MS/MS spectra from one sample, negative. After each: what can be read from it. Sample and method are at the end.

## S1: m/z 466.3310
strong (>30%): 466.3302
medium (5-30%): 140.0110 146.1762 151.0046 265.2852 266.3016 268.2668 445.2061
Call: Ion formula probably C23H49NO6P-. This scan alone may not settle the call. tR 196 s. Energy setting: 25.

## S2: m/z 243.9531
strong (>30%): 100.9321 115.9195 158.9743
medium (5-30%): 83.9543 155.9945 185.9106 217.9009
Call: Reads as inorganic or metal-containing ion. tR 197 s. Energy setting: 25.

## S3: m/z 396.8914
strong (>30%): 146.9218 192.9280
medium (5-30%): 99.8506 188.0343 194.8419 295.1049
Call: Reads as inorganic or metal-containing ion. tR 196 s. Energy setting: 25.

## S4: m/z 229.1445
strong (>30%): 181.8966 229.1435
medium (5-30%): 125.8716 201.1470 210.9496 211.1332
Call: Ion formula probably C12H21O4-. tR 198 s. Energy setting: 25.

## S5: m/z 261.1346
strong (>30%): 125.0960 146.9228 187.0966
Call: Ion formula probably C12H21O6-. tR 197 s. Energy setting: 25.

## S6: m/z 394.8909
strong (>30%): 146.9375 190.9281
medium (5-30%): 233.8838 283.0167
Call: Reads as inorganic or metal-containing ion. tR 196 s. Energy setting: 25.

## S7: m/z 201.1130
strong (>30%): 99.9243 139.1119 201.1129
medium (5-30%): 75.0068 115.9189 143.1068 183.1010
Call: Ion formula probably C10H17O4-. This scan alone may not settle the call. The spectrum may be mixed. tR 197 s. Energy setting: 25.

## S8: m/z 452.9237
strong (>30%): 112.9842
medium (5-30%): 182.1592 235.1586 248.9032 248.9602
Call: Reads as inorganic or metal-containing ion. tR 198 s. Energy setting: 25.

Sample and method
Source: Homo sapiens
Instrument: Thermo Q Exactive Orbitrap
Sample: a blank or control run
Material: renal cancer cells
Extract: methanol-chloroform lipid extraction
Medium: DMEM with 10% fetal bovine serum
Genotype: control shRNA (shNC)
Method: negative ion mode
Strain: RCC4
Study: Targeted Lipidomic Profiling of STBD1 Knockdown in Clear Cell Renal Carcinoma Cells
